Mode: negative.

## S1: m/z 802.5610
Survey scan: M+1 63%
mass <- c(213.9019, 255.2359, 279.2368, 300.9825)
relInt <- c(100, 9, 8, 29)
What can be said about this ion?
Tentative composition C43H81NO10P-. Much of the strong signal is not assigned to this ion. Retention time: 9.4 min. Energy setting: 40.

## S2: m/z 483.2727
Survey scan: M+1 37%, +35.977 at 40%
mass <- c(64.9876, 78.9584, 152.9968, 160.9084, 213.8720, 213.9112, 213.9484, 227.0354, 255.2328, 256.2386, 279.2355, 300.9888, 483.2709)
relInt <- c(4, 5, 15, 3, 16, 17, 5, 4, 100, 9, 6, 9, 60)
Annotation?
Ion formula C22H44O9P-; adduct and structure open. Retention time: 9.4 min. Energy setting: 40.

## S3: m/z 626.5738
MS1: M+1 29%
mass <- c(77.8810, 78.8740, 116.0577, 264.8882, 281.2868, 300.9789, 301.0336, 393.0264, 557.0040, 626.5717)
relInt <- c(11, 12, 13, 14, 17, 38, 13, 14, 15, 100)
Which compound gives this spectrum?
Tentative composition C38H76NO5-. A better scan would help confirm this. Retention time: 9.4 min. Energy setting: 40.

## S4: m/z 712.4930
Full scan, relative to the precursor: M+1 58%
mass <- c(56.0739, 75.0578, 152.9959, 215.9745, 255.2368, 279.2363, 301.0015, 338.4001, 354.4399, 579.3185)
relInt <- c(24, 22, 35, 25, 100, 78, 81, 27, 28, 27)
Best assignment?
Tentative composition C39H71NO8P-. A better scan would help confirm this. Much of the strong signal is not assigned to this ion. Retention time: 9.4 min. Energy setting: 40.

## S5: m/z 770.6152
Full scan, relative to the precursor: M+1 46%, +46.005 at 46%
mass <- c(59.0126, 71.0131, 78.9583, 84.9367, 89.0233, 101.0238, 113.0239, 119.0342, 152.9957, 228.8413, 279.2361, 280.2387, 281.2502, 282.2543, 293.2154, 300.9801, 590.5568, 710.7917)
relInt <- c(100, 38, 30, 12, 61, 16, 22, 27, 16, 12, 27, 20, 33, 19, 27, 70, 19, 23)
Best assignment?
Likely the lipid HexCer 38:1;O3 (C44H85NO9, [M-H]-). A better scan would help confirm this. Confidence 0.74. Retention time: 9.4 min. Energy setting: 40.
Annotated peaks: 59.0126 C2H3O2-; 71.0131 C3H3O2-; 89.0233 C3H5O3-; 101.0238 C4H5O3-; 113.0239 C5H5O3-; 119.0342 C4H7O4-

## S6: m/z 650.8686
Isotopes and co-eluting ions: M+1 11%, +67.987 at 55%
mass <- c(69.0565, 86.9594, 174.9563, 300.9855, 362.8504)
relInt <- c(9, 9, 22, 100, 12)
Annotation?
Likely inorganic or metal-containing ion. Confidence 0.65. Retention time: 9.4 min. Energy setting: 40.

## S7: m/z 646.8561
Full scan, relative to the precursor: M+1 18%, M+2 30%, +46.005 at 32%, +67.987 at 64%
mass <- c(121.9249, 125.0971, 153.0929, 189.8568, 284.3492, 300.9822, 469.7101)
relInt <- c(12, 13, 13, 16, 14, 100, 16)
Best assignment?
Likely inorganic or metal-containing ion. Confidence 0.65. Retention time: 9.4 min. Energy setting: 40.

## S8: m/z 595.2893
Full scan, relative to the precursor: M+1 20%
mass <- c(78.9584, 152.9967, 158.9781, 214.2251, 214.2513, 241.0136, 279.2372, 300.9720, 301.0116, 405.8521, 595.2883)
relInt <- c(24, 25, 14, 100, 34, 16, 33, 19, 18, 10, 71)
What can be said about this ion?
Tentative composition C27H48O12P-. Much of the strong signal is not assigned to this ion. Retention time: 9.4 min. Energy setting: 40.

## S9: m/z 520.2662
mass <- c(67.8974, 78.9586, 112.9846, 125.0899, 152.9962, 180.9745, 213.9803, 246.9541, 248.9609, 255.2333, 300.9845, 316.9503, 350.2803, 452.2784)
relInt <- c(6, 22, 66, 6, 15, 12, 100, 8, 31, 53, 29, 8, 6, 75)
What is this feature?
Tentative composition C22H44NNaO9P-. This ion alone may not settle the call. The spectrum may be mixed. Retention time: 9.4 min. Energy setting: 40.

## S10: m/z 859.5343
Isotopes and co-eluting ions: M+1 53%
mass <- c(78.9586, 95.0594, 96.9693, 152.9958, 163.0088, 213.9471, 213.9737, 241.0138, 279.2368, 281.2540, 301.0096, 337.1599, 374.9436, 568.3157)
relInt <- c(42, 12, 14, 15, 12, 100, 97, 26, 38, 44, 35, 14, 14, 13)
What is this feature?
Tentative composition C45H80O13P-. Retention time: 9.4 min. Energy setting: 40.

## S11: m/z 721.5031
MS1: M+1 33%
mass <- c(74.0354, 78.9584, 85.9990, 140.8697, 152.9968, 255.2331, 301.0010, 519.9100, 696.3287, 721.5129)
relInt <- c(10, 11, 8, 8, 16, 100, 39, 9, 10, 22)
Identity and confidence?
Ion formula C38H74O10P-; adduct and structure open. A better scan would help confirm this. Retention time: 9.4 min. Energy setting: 40.

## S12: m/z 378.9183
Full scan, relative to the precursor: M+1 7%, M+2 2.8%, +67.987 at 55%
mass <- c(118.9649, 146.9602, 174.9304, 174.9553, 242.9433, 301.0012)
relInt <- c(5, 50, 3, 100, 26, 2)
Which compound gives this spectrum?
Likely inorganic or metal-containing ion. Confidence 0.80. Retention time: 9.5 min. Energy setting: 40.

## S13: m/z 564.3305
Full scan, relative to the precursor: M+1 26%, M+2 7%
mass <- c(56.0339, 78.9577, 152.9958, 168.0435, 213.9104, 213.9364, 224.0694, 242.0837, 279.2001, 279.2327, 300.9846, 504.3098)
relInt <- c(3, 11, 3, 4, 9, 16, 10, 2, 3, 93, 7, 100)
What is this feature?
Tentative composition C27H51NO9P-. This ion alone may not settle the call. Retention time: 9.5 min. Energy setting: 40.

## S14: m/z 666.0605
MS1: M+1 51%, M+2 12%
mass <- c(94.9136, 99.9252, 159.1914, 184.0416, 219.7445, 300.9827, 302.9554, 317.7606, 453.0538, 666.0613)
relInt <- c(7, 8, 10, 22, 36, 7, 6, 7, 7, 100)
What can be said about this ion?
Likely inorganic or metal-containing ion. Confidence 0.65. Retention time: 9.5 min. Energy setting: 40.

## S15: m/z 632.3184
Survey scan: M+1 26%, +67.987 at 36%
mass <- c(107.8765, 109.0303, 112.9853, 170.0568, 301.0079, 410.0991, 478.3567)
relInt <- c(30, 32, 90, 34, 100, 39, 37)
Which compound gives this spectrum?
Tentative composition C28H52NNaO11P-. This ion alone may not settle the call. Confidence 0.55. Retention time: 9.5 min. Energy setting: 40.
Annotated peaks: 112.9853 C2H2NaO4-; 301.0079 C9H11NaO8P-

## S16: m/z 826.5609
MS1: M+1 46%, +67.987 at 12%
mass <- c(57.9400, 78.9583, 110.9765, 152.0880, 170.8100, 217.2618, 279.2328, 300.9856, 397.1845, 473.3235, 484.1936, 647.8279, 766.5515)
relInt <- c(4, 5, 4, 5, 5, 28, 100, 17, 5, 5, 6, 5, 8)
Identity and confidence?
Tentative composition C43H82NNaO10P-. This ion alone may not settle the call. Retention time: 9.5 min. Energy setting: 40.

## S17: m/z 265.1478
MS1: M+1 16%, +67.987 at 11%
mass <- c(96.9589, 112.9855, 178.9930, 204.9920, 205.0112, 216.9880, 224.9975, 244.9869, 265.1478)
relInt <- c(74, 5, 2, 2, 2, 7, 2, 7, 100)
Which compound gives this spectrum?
Formula candidates: C12H25O4S- 0.43. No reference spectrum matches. Retention time: 9.5 min. Energy setting: 40.

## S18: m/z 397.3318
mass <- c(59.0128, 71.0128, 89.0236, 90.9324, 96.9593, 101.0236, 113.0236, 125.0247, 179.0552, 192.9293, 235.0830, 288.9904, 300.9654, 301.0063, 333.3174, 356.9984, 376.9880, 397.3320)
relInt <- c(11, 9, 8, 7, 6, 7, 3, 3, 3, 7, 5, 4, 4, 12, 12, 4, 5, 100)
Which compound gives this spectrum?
Tentative composition C24H45O4-. The spectrum may be mixed. Retention time: 9.5 min. Energy setting: 40.

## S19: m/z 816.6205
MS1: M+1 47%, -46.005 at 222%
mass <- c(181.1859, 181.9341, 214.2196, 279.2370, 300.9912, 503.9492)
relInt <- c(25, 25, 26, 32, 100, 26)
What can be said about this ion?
Tentative composition C45H86NO11-. This ion alone may not settle the call. Much of the strong signal is not assigned to this ion. Retention time: 9.5 min. Energy setting: 40.

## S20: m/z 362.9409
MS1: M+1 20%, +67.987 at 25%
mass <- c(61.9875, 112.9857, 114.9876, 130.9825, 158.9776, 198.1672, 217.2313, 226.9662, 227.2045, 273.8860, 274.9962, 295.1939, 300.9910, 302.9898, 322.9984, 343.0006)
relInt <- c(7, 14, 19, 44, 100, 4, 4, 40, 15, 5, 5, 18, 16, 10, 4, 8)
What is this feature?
Likely inorganic or metal-containing ion. Confidence 0.80. Retention time: 9.5 min. Energy setting: 40.

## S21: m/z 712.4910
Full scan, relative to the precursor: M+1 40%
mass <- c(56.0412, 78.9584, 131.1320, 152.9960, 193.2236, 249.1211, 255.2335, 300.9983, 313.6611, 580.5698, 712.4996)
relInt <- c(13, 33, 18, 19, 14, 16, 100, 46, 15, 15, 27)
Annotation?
C39H71NO8P-; most likely C39H72NO8P as [M-H]-. No structure assigned. Retention time: 9.5 min. Energy setting: 40.

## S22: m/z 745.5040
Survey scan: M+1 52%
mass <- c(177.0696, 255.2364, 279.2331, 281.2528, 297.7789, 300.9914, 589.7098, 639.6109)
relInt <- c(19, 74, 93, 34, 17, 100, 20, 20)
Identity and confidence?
Ion formula C40H74O10P-; adduct and structure open. Retention time: 9.5 min. Energy setting: 40.

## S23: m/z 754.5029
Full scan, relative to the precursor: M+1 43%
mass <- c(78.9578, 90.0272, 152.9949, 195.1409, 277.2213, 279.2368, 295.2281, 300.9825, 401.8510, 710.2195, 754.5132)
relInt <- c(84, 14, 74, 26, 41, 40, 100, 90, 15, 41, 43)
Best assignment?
C41H73NO9P-; most likely C41H74NO9P as [M-H]-. No structure assigned. Retention time: 9.5 min. Energy setting: 40.

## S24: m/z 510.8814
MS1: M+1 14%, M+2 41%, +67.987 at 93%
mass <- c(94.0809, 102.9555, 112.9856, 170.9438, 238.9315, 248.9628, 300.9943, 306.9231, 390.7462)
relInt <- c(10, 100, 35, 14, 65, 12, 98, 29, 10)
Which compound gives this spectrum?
Likely inorganic or metal-containing ion. Confidence 0.80. Retention time: 9.5 min. Energy setting: 40.

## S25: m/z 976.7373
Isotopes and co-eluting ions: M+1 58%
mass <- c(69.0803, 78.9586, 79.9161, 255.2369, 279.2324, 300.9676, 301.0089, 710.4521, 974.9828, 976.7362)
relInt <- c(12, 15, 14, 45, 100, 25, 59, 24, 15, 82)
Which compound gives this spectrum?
C57H103NO9P-; most likely C57H104NO9P as [M-H]-. No structure assigned. A better scan would help confirm this. Confidence 0.74. Retention time: 9.5 min. Energy setting: 40.
Annotated peaks: 78.9586 O3P-; 301.0089 C11H10O8P-; 976.7362 C57H103NO9P- precursor
Candidates for C57H104NO9P [M-H]-, with the chance of each: CCCCCC=CCC=CCCCCCCCC(=O)NCCOP(=O)(O)OCC(COC(=O)CCCCCCCCCCCCCCC)OC(=O)CCCCCCCC=CCC=CCCCCC, p=0.19; CCCCCC=CCC=CCCCCCCCC(=O)NCCOP(=O)(O)OCC(COC(=O)CCCCCCCC=CCC=CCCCCC)OC(=O)CCCCCCCCCCCCCCC, p=0.14; CCCCCC=CCC=CCCCCCCCC(=O)OCC(COP(=O)(O)OCCNC(=O)CCCCCCCCCCCCCCC)OC(=O)CCCCCCCC=CCC=CCCCCC, p=0.05; none of these, p=0.62

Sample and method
Organism: Triticum aestivum
Mass spectrometer: Thermo Q Exactive HF-X Orbitrap
This injection: method: negative polarity, C18; material: grain; strain: Zhoumai 22; extract: 80% methanol; sample source: wheat grains; chromatography: Reversed phase; Thermo Hypersil GOLD C18 (100 x 2.1mm, 1.9um)
Data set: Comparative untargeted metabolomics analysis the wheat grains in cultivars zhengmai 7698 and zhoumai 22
